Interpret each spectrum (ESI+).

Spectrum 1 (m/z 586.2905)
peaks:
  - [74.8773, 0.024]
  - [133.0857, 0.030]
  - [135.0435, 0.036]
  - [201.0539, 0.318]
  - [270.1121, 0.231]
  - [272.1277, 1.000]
Tentative formulas, best first: C30H46NNaO7P+ 0.25. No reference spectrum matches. Retention time: 597 s.

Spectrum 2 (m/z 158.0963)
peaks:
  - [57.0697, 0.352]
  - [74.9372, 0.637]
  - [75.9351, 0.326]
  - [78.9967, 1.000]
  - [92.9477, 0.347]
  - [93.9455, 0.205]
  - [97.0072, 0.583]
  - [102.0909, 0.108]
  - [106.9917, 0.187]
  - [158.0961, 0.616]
Formula: undetermined. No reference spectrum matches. Retention time: 617 s.

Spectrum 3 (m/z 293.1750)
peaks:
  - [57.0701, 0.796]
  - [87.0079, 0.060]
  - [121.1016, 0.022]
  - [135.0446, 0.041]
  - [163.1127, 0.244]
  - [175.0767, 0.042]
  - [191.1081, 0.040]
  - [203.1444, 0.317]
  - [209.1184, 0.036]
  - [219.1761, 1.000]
Tentative composition C17H25O4+. The call may need more than this one scan. Retention time: 669 s.

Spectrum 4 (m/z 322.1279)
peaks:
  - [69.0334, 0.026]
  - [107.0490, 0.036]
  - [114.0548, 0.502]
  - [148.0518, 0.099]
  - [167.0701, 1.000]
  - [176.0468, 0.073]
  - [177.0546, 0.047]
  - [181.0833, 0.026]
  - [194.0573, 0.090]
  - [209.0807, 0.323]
Tentative composition C16H20NO6+. Another ion of the same compound would help confirm this. (p = 0.68). Retention time: 408 s.
Peak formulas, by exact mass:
- 209.0807: C11H13O4+
- 177.0546: C10H9O3+
- 167.0701: C9H11O3+
- 114.0548: C5H8NO2+

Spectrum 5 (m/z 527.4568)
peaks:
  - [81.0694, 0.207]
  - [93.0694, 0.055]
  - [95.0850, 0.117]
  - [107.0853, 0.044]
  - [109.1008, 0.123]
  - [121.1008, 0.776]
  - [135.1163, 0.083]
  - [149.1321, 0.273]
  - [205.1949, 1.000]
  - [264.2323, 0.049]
Tentative composition C34H59N2O2+. (p = 0.76). Retention time: 725 s.
Peak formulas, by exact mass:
- 264.2323: C17H30NO+
- 205.1949: C15H25+
- 149.1321: C11H17+
- 135.1163: C10H15+
- 121.1008: C9H13+
- 109.1008: C8H13+
- 107.0853: C8H11+
- 95.0850: C7H11+
- 93.0694: C7H9+
- 81.0694: C6H9+
Chance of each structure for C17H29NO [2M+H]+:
- CC(=O)NC1(C)CCC(C(C)=CC=CC(C)C)CC1 0.06
- CC(=O)NC12CCCC(C)(CCC3C1CC3(C)C)C2 0.04
- none of these 0.90

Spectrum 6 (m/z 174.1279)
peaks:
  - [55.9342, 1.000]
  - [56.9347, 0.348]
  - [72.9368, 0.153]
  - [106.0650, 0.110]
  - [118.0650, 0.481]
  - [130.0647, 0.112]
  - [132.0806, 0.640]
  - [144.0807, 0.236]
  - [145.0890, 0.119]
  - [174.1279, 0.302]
C12H16N+; most likely C12H15N as [M+H]+. No structure assigned. (p = 0.80). Retention time: 314 s.
Peak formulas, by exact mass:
- 174.1279: C12H16N+ (precursor)
- 145.0890: C10H11N+•
- 144.0807: C10H10N+ (C2H6 lost)
- 132.0806: C9H10N+ (C3H6 lost)
- 130.0647: C9H8N+ (C3H8 lost)
- 118.0650: C8H8N+ (C4H8 lost)
- 106.0650: C7H8N+ (C5H8 lost)
Chance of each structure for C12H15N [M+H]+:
- 2,2,4-Trimethyl-1,2-dihydroquinoline, CC1=CC(C)(C)Nc2ccccc21 0.45
- 2,2,3-trimethyl-1H-quinoline, CC1=Cc2ccccc2NC1(C)C 0.06
- none of these 0.49

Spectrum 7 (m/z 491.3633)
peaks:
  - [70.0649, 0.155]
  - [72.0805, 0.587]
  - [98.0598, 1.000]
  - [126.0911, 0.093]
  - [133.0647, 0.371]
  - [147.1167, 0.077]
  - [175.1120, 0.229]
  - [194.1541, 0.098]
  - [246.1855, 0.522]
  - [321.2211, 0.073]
Tentative composition C32H47N2O2+. (p = 0.74). Retention time: 802 s.
Peak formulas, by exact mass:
- 321.2211: C23H29O+
- 246.1855: C16H24NO+
- 194.1541: C12H20NO+
- 175.1120: C12H15O+
- 147.1167: C11H15+
- 133.0647: C9H9O+
- 126.0911: C7H12NO+
- 98.0598: C5H8NO+
- 72.0805: C4H10N+
- 70.0649: C4H8N+

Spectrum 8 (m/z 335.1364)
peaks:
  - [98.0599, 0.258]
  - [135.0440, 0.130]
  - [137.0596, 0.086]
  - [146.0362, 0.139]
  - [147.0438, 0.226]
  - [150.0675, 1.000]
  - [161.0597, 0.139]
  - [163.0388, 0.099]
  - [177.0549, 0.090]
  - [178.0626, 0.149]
Small ions: 137.0596 C8H9O2+, 98.0599 C5H8NO+. Tentative formulas, best first: C15H19N4O5+ 0.08. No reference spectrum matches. Retention time: 429 s.

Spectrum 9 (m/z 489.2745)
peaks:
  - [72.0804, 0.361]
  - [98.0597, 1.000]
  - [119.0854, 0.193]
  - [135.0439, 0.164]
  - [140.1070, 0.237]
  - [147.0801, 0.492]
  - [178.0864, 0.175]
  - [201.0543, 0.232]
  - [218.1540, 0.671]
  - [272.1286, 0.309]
C30H37N2O4+; most likely C30H36N2O4 as [M+H]+. No structure assigned. Likely class: Benzodioxoles. (p = 0.71). Retention time: 647 s.
Peak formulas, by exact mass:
- 272.1286: C16H18NO3+
- 218.1540: C14H20NO+
- 201.0543: C12H9O3+
- 178.0864: C10H12NO2+
- 147.0801: C10H11O+
- 140.1070: C8H14NO+
- 135.0439: C8H7O2+
- 119.0854: C9H11+
- 98.0597: C5H8NO+
- 72.0804: C4H10N+

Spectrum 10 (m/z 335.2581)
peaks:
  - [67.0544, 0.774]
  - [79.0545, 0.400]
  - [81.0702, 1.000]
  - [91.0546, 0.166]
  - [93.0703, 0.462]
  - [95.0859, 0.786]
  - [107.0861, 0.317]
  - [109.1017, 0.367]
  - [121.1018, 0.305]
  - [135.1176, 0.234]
A weak lead: MG 18:3, C21H36O4, [M+H-H2O]+. (p = 0.68). Retention time: 695 s.
Peak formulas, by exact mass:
- 135.1176: C10H15+
- 121.1018: C9H13+
- 109.1017: C8H13+
- 107.0861: C8H11+
- 95.0859: C7H11+
- 93.0703: C7H9+
- 91.0546: C7H7+
- 81.0702: C6H9+
- 79.0545: C6H7+
- 67.0544: C5H7+

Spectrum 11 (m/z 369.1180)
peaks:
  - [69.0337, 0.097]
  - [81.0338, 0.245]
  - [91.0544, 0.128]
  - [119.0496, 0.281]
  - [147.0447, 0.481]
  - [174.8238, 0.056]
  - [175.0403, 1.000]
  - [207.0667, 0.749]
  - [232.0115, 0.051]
Tentative composition C17H21O9+. The call may need more than this one scan. Retention time: 294 s.

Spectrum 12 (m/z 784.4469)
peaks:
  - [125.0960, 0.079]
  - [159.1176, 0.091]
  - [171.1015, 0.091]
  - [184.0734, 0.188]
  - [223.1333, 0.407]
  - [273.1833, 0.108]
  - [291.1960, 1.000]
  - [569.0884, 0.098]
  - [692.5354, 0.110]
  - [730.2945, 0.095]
Small ions: 171.1015 C9H15O3+, 125.0960 C8H13O+. Formula: undetermined. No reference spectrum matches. Retention time: 679 s.

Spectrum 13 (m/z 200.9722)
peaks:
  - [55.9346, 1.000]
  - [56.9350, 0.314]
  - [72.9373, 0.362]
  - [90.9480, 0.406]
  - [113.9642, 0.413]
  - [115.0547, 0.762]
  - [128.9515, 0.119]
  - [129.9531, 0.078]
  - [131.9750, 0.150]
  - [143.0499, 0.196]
Reads as inorganic or metal-containing ion. (p = 0.80). Retention time: 442 s.

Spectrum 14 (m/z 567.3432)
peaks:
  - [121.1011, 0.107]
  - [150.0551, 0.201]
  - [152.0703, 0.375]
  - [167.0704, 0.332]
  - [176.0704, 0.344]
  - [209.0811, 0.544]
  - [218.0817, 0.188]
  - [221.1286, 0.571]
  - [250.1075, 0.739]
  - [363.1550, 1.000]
Tentative composition C33H47N2O6+. Another ion of the same compound would help confirm this. (p = 0.50). Retention time: 690 s.
Peak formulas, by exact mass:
- 363.1550: C18H23N2O6+
- 250.1075: C13H16NO4+
- 221.1286: C12H17N2O2+
- 218.0817: C12H12NO3+
- 209.0811: C11H13O4+
- 176.0704: C10H10NO2+
- 167.0704: C9H11O3+
- 152.0703: C8H10NO2+
- 150.0551: C8H8NO2+
- 121.1011: C9H13+

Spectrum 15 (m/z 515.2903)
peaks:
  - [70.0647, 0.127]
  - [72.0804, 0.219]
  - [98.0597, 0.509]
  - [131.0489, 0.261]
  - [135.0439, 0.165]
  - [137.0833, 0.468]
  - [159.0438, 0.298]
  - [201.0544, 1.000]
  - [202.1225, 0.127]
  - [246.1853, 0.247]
Tentative formulas, best first: C32H39N2O4+ 0.58. Top candidate: [M+H]+ of C32H38N2O4. Assuming C32H39N2O4+: fragment formulas: 246.1853 C16H24NO+, 202.1225 C13H16NO+, 201.0544 C12H9O3+, 159.0438 C10H7O2+, 135.0439 C8H7O2+, 131.0489 C9H7O+, 98.0597 C5H8NO+, 72.0804 C4H10N+, 70.0647 C4H8N+. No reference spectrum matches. Retention time: 709 s.

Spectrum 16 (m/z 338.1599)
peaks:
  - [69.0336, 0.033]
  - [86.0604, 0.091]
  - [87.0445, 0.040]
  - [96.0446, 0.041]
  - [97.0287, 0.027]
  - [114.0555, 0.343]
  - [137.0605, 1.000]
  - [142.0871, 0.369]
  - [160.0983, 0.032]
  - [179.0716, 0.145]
Tentative composition C17H24NO6+. A better scan would help confirm this. Retention time: 339 s.

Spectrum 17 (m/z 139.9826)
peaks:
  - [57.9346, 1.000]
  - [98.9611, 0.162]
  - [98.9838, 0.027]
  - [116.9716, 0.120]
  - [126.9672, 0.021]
Reads as inorganic or metal-containing ion. (p = 0.80). Retention time: 502 s.

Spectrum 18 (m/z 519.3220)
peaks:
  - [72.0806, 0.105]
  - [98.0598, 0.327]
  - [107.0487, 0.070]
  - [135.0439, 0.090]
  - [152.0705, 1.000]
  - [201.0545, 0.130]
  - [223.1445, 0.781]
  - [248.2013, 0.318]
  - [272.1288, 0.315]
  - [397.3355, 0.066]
Small ions: 152.0705 C8H10NO2+, 107.0487 C7H7O+, 98.0598 C5H8NO+, 72.0806 C4H10N+. Formula: undetermined. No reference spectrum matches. Retention time: 799 s.

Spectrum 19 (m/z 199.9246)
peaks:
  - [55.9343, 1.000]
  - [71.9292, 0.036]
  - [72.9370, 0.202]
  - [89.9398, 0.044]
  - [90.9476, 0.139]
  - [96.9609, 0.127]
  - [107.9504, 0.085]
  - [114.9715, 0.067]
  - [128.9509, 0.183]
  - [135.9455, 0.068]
Reads as inorganic or metal-containing ion. (p = 0.80). Retention time: 324 s.

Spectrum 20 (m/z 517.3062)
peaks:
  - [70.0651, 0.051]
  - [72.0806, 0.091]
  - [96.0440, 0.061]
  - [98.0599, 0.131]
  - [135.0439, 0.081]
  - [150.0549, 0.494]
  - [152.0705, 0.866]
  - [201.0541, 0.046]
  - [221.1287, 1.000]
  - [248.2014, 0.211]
Tentative formulas, best first: C32H41N2O4+ 0.64. Top candidate: [M+H]+ of C32H40N2O4. Assuming C32H41N2O4+: fragments: 248.2014 C16H26NO+, 221.1287 C12H17N2O2+, 201.0541 C12H9O3+, 152.0705 C8H10NO2+, 150.0549 C8H8NO2+, 135.0439 C8H7O2+, 98.0599 C5H8NO+, 96.0440 C5H6NO+, 72.0806 C4H10N+, 70.0651 C4H8N+. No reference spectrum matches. Retention time: 821 s.

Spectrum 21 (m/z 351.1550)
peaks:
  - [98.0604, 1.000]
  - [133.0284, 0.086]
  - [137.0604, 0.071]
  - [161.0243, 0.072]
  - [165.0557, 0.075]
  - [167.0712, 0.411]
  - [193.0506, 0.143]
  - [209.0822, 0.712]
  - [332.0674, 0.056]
Tentative composition C17H23N2O6+. (p = 0.51). Retention time: 405 s.
Peak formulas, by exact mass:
- 209.0822: C14H11NO+•
- 137.0604: C8H9O2+
- 133.0284: C8H5O2+
- 98.0604: C5H8NO+

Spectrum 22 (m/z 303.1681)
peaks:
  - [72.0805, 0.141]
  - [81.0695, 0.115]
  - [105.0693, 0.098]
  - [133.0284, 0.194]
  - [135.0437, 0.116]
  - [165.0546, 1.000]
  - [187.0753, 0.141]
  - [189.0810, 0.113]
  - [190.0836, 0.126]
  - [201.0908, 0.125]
Small ions: 105.0693 C8H9+, 81.0695 C6H9+, 72.0805 C4H10N+. Tentative formulas, best first: C10H28N2O6P+ 0.20. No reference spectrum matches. Retention time: 579 s.

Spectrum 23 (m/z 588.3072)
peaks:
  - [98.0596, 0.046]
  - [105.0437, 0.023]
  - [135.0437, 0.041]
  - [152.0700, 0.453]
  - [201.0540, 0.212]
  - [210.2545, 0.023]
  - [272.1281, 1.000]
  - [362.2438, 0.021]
Tentative composition C34H42N3O6+. (p = 0.62). Retention time: 585 s.
Peak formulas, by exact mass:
- 272.1281: C16H18NO3+
- 201.0540: C12H9O3+
- 152.0700: C8H10NO2+
- 135.0437: C8H7O2+
- 98.0596: C5H8NO+

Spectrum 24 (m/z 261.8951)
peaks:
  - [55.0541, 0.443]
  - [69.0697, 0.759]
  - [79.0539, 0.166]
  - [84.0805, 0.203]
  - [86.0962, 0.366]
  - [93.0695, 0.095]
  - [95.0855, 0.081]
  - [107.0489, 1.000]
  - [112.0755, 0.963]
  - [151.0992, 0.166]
Small ions: 55.0541 C4H7+. Formula: undetermined. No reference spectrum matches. Retention time: 767 s.

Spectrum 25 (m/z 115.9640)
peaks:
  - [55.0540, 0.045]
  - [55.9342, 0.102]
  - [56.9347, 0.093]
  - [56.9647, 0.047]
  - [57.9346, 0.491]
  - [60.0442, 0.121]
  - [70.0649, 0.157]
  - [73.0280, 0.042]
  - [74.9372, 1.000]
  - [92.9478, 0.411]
Probably not a sample metabolite as such: nickel adduct ion, NiC2H4NO+. (p = 0.86). Retention time: 264 s.

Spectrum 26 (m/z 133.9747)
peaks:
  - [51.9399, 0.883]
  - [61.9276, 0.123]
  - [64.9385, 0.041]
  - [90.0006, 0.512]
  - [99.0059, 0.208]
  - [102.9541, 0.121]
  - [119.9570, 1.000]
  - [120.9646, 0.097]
Reads as inorganic or metal-containing ion. (p = 0.80). Retention time: 760 s.

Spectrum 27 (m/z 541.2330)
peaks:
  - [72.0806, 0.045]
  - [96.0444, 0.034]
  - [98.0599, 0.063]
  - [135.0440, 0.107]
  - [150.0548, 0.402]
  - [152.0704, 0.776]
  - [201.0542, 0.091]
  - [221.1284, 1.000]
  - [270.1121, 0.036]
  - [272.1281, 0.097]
Small ions: 152.0704 C8H10NO2+, 98.0599 C5H8NO+. Tentative formulas, best first: C32H33N2O6+ 0.40. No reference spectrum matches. Retention time: 649 s.

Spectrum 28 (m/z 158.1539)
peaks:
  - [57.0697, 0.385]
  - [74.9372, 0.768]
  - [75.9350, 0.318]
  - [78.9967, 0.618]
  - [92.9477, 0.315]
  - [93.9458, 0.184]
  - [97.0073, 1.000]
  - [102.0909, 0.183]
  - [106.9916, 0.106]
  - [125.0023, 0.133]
Tentative composition C9H20NO+. Much of the strong signal is not assigned to this ion. Retention time: 616 s.

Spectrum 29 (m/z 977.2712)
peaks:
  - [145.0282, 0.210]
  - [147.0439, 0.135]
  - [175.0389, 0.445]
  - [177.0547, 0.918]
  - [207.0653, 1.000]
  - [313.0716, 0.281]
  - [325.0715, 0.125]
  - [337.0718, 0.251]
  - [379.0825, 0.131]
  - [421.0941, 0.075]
C48H49O22+; most likely C48H48O22 as [M+H]+. No structure assigned. Likely class: Flavonoids. (p = 0.90). Retention time: 389 s.
Peak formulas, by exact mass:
- 207.0653: C11H11O4+
- 177.0547: C10H9O3+
- 175.0389: C10H7O3+
- 147.0439: C9H7O2+
- 145.0282: C9H5O2+

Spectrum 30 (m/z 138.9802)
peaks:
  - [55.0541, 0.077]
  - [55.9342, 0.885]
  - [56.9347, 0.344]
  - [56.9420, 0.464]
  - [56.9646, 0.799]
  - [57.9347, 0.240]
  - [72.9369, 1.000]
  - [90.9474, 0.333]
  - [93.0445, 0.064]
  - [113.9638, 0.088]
Reads as inorganic or metal-containing ion. (p = 0.80). Retention time: 753 s.

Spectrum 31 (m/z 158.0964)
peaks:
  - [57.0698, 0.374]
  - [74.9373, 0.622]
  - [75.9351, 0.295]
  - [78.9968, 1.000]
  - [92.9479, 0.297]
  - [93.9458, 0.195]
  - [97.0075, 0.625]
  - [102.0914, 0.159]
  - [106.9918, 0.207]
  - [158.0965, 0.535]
Formula: undetermined. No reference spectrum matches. Retention time: 584 s.

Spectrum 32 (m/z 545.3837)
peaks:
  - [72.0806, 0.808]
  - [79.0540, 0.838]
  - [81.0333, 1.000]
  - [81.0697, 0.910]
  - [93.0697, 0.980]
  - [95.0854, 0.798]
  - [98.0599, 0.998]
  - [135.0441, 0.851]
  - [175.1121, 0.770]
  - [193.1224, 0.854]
Tentative composition C33H53O6+. Retention time: 788 s.
Peak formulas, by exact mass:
- 193.1224: C12H17O2+
- 175.1121: C12H15O+
- 135.0441: C8H7O2+
- 95.0854: C7H11+
- 93.0697: C7H9+
- 81.0697: C6H9+
- 81.0333: C5H5O+
- 79.0540: C6H7+

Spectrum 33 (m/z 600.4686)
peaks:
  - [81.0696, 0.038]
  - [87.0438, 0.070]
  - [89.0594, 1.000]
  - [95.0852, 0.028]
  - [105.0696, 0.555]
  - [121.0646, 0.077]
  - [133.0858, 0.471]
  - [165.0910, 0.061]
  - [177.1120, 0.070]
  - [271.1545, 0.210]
Likely Polidocanol, CCCCCCCCCCCCOCCOCCOCCOCCOCCOCCOCCOCCOCCO or a close isomer (C30H62O10, [M+NH4]+). Likely class: Organooxygen compounds. (p = 0.73). Retention time: 838 s.
Peak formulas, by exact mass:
- 271.1545: C14H23O5+
- 177.1120: C8H17O4+
- 165.0910: C10H13O2+
- 133.0858: C6H13O3+
- 121.0646: C8H9O+
- 105.0696: C8H9+
- 89.0594: C4H9O2+
- 87.0438: C4H7O2+
Chance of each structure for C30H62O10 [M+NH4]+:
- Polidocanol, CCCCCCCCCCCCOCCOCCOCCOCCOCCOCCOCCOCCOCCO 0.73
- CCCCCCCCCCCCC(O)COCCOCCOCCOCCOCCOCCOCCOCCO 0.03
- none of these 0.24

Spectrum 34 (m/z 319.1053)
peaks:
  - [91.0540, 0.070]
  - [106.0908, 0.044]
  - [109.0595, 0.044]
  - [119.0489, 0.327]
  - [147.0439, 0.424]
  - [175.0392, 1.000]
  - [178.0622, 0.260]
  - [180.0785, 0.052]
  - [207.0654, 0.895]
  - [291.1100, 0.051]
Tentative formulas, best first: C12H20N2O6P+ 0.53. Top candidate: [M+H]+ of C12H19N2O6P. Assuming C12H20N2O6P+: assigned ions: 291.1100 C11H20N2O5P+, 180.0785 C6H15NO3P+, 178.0622 C6H13NO3P+, 175.0392 C10H7O3+, 147.0439 C9H7O2+, 119.0489 C8H7O+, 91.0540 C7H7+. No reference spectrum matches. Retention time: 413 s.

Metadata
Sample origin: Piper
Mass spectrometer: Orbitrap ID-X
Preparation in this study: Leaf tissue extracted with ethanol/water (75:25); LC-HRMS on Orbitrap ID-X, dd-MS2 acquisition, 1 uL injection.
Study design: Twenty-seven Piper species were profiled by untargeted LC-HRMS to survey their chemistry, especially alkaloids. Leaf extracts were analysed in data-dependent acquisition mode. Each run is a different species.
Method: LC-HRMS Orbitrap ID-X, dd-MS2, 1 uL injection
Material: leaf
Extract: ethanol/water 75:25
Dataset: Piper Plants LC-HRMS Screening
